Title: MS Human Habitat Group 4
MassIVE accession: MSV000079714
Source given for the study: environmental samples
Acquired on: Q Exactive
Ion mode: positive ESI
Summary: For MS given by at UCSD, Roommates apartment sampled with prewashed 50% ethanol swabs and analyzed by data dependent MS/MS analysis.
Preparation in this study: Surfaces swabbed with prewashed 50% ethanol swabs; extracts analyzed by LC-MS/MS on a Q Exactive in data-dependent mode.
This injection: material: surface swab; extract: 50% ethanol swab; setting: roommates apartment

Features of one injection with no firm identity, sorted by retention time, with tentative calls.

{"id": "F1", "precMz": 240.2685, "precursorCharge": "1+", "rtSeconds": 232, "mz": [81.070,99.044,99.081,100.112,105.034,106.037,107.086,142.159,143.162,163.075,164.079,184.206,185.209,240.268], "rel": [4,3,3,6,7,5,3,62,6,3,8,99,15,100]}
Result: Ion C16H34N+, likely [M]+ of C16H34N; structure open. Likely class: Organonitrogen compounds.
Candidates for C16H34N [M]+, with the chance of each: [(E)-but-2-enyl]-tributylazanium, CC=CC[N+](CCCC)(CCCC)CCCC (0.28); tributyl(2-methylprop-2-enyl)azanium, C=C(C)C[N+](CCCC)(CCCC)CCCC (0.16); none of these (0.56)
Fragment ions: 100.112 = C6H14N+; 142.159 = C9H20N+ loss of C7H14; 184.206 = C12H26N+ loss of C4H8; 240.268 = precursor

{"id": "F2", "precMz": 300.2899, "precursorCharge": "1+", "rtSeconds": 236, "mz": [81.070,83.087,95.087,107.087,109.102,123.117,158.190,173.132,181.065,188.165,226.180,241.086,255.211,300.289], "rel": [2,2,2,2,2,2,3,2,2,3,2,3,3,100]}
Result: Tentative composition C18H38NO2+.

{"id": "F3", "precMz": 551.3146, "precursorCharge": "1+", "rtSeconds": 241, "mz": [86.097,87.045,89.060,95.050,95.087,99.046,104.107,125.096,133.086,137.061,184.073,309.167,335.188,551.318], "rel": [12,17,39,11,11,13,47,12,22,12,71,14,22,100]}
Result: Fragments with one fitting formula: 125.096 C8H13O+, 104.107 C5H14NO+, 95.050 C6H7O+, 89.060 C4H9O2+, 87.045 C4H7O2+, 86.097 C5H12N+. No confident formula. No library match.

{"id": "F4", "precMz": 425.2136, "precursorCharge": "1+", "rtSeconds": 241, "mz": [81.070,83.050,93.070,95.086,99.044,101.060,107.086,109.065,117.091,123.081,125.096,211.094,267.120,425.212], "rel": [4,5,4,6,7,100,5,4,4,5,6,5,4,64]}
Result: Fragments with one fitting formula: 125.096 C8H13O+, 101.060 C5H9O2+, 99.044 C5H7O2+, 95.086 C7H11+. Ranked ion formulas (unconfirmed): C20H34NaO8+ 0.18. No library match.

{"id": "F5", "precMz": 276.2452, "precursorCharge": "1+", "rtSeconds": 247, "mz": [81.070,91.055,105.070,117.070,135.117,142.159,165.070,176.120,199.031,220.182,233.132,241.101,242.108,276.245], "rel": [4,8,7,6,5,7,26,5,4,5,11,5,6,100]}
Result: Losses from the precursor: C4H8 to 220.182. Fragments with one fitting formula: 142.159 C9H20N+, 135.117 C10H15+, 117.070 C9H9+, 105.070 C8H9+, 91.055 C7H7+, 81.070 C6H9+. No confident formula. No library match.

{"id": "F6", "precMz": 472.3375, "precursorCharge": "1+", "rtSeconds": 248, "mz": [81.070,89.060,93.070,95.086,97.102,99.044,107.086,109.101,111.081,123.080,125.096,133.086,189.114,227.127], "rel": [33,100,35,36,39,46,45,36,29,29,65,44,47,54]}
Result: Fragments with one fitting formula: 125.096 C8H13O+, 123.080 C8H11O+, 111.081 C7H11O+, 109.101 C8H13+, 107.086 C8H11+, 99.044 C5H7O2+, 97.102 C7H13+, 95.086 C7H11+, 93.070 C7H9+, 89.060 C4H9O2+, 81.070 C6H9+. Ranked ion formulas (unconfirmed): C24H46N3O6+ 0.35. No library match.

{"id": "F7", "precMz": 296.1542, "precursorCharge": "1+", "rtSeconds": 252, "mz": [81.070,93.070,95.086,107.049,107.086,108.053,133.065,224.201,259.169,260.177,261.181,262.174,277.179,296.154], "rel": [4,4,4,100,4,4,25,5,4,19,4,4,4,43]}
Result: Losses from the precursor: HCl to 260.177. Fragments with one fitting formula: 107.049 C7H7O+. No confident formula. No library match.

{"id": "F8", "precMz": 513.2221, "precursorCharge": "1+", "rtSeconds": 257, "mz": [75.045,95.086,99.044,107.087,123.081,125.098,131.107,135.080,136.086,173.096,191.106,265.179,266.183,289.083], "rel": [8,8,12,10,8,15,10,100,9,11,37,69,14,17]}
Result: Fragments with one fitting formula: 135.080 C9H11O+, 131.107 C7H15O2+, 123.081 C8H11O+, 99.044 C5H7O2+, 95.086 C7H11+, 75.045 C3H7O2+. No confident formula. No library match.

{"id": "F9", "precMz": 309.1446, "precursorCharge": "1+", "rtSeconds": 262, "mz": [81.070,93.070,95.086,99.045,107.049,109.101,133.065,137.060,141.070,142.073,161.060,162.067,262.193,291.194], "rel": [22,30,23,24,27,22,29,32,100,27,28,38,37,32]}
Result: Fragments with one fitting formula: 141.070 C11H9+, 109.101 C8H13+, 107.049 C7H7O+, 99.045 C5H7O2+, 95.086 C7H11+, 93.070 C7H9+, 81.070 C6H9+. No confident formula. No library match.

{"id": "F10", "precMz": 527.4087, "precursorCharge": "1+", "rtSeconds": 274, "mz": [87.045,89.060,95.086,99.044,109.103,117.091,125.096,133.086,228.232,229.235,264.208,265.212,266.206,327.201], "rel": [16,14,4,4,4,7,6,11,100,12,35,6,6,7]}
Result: Fragments with one fitting formula: 125.096 C8H13O+, 117.091 C6H13O2+, 89.060 C4H9O2+, 87.045 C4H7O2+. No confident formula. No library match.

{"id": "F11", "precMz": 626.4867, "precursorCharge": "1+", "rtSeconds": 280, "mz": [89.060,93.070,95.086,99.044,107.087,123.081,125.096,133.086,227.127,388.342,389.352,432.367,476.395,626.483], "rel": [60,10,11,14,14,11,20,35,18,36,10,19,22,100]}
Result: Fragments with one fitting formula: 125.096 C8H13O+, 123.081 C8H11O+, 99.044 C5H7O2+, 95.086 C7H11+, 93.070 C7H9+, 89.060 C4H9O2+. No confident formula. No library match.

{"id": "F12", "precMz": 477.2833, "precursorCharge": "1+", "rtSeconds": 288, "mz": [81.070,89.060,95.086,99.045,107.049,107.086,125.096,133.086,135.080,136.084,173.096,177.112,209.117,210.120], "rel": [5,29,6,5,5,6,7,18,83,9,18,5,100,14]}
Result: [M+H]+ of C27H40O7; best candidate, uncertain: CCCCOCCOCC(O)COc1ccc(C(C)(C)c2ccc(OCC(O)CO)cc2)cc1. Likely class: Benzene and substituted derivatives.
Candidates for C27H40O7 [M+H]+, with the chance of each: CCCCOCCOCC(O)COc1ccc(C(C)(C)c2ccc(OCC(O)CO)cc2)cc1 (0.70); none of these (0.30)
Fragment ions: 81.070 = C6H9+; 95.086 = C7H11+; 99.045 = C5H7O2+; 107.049 = C7H7O+; 107.086 = C8H11+; 125.096 = C8H13O+; 135.080 = C9H11O+; 173.096 = C12H13O+; 209.117 = C12H17O3+

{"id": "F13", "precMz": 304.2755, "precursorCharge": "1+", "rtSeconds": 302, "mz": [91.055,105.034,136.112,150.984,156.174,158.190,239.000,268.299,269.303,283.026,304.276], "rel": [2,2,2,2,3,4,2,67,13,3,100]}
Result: Losses from the precursor: HCl to 268.299. Fragments with one fitting formula: 158.190 C10H24N+. No confident formula. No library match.

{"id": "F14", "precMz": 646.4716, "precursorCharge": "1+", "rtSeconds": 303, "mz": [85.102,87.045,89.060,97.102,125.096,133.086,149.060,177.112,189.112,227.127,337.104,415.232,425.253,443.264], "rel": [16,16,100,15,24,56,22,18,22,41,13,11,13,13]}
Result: Ion C31H68NO12+, likely [M+NH4]+ of C31H64O12; structure open.
Candidates for C31H64O12 [M+NH4]+, with the chance of each: CCCCCCCCCOCCOCCOCCOCCOCCOCCOCCOCCOCCOCCOCCO (0.36); none of these (0.64)
Fragment ions: 85.102 = C6H13+; 87.045 = C4H7O2+; 89.060 = C4H9O2+; 97.102 = C7H13+; 125.096 = C8H13O+; 149.060 = C9H9O2+; 177.112 = C8H17O4+; 189.112 = C9H17O4+; 227.127 = C12H19O4+

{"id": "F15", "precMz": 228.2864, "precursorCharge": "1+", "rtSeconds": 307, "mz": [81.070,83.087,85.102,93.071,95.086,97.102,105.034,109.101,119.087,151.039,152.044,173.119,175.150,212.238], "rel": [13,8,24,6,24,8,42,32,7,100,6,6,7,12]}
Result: No confident formula. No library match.

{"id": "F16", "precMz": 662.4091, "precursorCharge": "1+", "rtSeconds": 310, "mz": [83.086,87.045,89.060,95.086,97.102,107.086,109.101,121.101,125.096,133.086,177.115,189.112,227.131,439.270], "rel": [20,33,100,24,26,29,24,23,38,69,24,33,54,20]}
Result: Tentative composition C33H60NO12+. Another ion of the same compound would help confirm this.
Fragment ions: 83.086 = C6H11+; 87.045 = C4H7O2+; 89.060 = C4H9O2+; 95.086 = C7H11+; 97.102 = C7H13+; 107.086 = C8H11+; 109.101 = C8H13+; 121.101 = C9H13+; 125.096 = C8H13O+; 177.115 = C11H15NO+•; 189.112 = C9H17O4+; 227.131 = C15H17NO+•; 439.270 = C24H39O7+

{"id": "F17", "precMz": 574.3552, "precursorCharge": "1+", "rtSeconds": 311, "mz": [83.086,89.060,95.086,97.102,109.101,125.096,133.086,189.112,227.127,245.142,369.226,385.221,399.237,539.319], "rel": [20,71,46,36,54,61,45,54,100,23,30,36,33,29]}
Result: Losses from the precursor: H2O + NH3 to 539.319. Fragments with one fitting formula: 125.096 C8H13O+, 109.101 C8H13+, 97.102 C7H13+, 95.086 C7H11+, 89.060 C4H9O2+, 83.086 C6H11+. No confident formula. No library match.

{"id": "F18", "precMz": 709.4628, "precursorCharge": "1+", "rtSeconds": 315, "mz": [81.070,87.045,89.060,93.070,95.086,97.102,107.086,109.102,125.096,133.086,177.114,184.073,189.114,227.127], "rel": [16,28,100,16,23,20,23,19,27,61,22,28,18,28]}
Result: Fragments with one fitting formula: 125.096 C8H13O+, 109.102 C8H13+, 107.086 C8H11+, 97.102 C7H13+, 95.086 C7H11+, 93.070 C7H9+, 89.060 C4H9O2+, 87.045 C4H7O2+, 81.070 C6H9+. Ranked ion formulas (unconfirmed): C38H65N2O10+ 0.18. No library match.

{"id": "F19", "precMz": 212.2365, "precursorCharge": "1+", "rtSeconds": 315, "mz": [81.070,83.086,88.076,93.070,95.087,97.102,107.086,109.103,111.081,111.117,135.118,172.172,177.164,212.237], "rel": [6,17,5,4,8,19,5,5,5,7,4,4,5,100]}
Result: Tentative composition C14H30N+. May be an in-source fragment.

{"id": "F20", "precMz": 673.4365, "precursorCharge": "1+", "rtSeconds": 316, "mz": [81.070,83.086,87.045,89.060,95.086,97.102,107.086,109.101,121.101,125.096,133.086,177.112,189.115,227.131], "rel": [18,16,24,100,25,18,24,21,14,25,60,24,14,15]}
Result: Fragments with one fitting formula: 125.096 C8H13O+, 121.101 C9H13+, 109.101 C8H13+, 107.086 C8H11+, 97.102 C7H13+, 95.086 C7H11+, 89.060 C4H9O2+, 87.045 C4H7O2+, 83.086 C6H11+, 81.070 C6H9+. No confident formula. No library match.

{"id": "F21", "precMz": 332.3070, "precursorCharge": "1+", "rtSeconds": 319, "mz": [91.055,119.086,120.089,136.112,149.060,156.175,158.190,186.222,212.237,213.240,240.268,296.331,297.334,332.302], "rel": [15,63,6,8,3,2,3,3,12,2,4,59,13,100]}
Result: Losses from the precursor: HCl to 296.331. Fragments with one fitting formula: 136.112 C9H14N+, 119.086 C9H11+, 91.055 C7H7+. No confident formula. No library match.

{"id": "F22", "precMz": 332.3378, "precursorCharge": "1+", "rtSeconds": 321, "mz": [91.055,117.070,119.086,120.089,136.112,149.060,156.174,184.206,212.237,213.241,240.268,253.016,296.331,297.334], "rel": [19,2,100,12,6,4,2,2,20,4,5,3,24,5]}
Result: Fragments with one fitting formula: 119.086 C9H11+, 91.055 C7H7+. No confident formula. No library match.

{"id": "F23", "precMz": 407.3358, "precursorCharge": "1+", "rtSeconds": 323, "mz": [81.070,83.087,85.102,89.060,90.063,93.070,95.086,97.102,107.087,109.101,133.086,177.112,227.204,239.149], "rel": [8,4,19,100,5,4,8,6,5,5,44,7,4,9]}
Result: Likely Laureth-5, CCCCCCCCCCCCOCCOCCOCCOCCOCCO or a close isomer (C22H46O6, [M+H]+). Likely class: Organooxygen compounds.
Candidates for C22H46O6 [M+H]+, with the chance of each: Laureth-5, CCCCCCCCCCCCOCCOCCOCCOCCOCCO (0.71); CCCCCCCCC(C)CCOCCOCCOCCOCCOCCO (0.04); CCCCCCC(C)CCCCOCCOCCOCCOCCOCCO (0.03); none of these (0.22)
Fragment ions: 81.070 = C6H9+; 85.102 = C6H13+; 93.070 = C7H9+; 95.086 = C7H11+; 97.102 = C7H13+; 109.101 = C8H13+; 239.149 = C10H23O6+

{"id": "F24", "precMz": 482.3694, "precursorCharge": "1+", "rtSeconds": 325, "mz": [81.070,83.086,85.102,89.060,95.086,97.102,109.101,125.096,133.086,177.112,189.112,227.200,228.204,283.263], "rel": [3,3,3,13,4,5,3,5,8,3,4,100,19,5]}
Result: Tentatively CCCCCCCCCCCC(=O)OCCOCCOCCOCCOCCOCCO or a related isomer (C24H48O8, [M+NH4]+). Likely class: Fatty Acyls.
Candidates for C24H48O8 [M+NH4]+, with the chance of each: CCCCCCCCCCCC(=O)OCCOCCOCCOCCOCCOCCO (0.51); none of these (0.49)
Fragment ions: 89.060 = C4H9O2+; 95.086 = C7H11+; 97.102 = C7H13+; 125.096 = C8H13O+; 227.200 = C14H27O2+

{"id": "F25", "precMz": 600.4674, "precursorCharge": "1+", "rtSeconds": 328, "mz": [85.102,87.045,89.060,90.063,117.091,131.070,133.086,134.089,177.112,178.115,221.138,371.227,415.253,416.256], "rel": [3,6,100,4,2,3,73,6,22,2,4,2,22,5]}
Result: Likely Polidocanol, CCCCCCCCCCCCOCCOCCOCCOCCOCCOCCOCCOCCOCCO or a close isomer (C30H62O10, [M+NH4]+). Likely class: Organooxygen compounds.
Candidates for C30H62O10 [M+NH4]+, with the chance of each: Polidocanol, CCCCCCCCCCCCOCCOCCOCCOCCOCCOCCOCCOCCOCCO (0.72); none of these (0.28)
Fragment ions: 87.045 = C4H7O2+; 89.060 = C4H9O2+; 177.112 = C8H17O4+; 221.138 = C10H21O5+; 415.253 = C18H39O10+

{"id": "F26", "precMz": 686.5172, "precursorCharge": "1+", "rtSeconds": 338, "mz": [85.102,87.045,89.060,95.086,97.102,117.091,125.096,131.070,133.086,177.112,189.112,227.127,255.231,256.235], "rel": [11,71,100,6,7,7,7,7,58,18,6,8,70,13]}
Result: Fragments with one fitting formula: 131.070 C6H11O3+, 125.096 C8H13O+, 117.091 C6H13O2+, 97.102 C7H13+, 95.086 C7H11+, 89.060 C4H9O2+, 87.045 C4H7O2+, 85.102 C6H13+. Ranked ion formulas (unconfirmed): C38H72NO9+ 0.20. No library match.

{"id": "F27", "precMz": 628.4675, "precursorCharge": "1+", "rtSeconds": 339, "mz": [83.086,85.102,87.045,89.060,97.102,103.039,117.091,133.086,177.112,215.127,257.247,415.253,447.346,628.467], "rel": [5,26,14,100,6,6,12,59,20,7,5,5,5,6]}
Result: Fragments with one fitting formula: 117.091 C6H13O2+, 103.039 C4H7O3+, 97.102 C7H13+, 89.060 C4H9O2+, 87.045 C4H7O2+, 85.102 C6H13+. No confident formula. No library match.

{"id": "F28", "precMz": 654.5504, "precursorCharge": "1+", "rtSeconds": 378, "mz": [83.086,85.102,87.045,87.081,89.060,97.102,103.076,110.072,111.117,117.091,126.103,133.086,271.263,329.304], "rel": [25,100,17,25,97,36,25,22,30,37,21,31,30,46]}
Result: Ion C35H76NO9+, likely [M+NH4]+ of C35H72O9; structure open.
Candidates for C35H72O9 [M+NH4]+, with the chance of each: CCCCCCCCCCCCCCOCCOCCOCCOC(C)COC(C)COC(C)COC(C)COC(C)CO (in silico) (0.12); none of these (0.88)
Fragment ions: 83.086 = C6H11+; 85.102 = C6H13+; 87.045 = C4H7O2+; 87.081 = C5H11O+; 97.102 = C7H13+; 103.076 = C5H11O2+; 111.117 = C8H15+; 117.091 = C6H13O2+; 271.263 = C17H35O2+; 329.304 = C20H41O3+
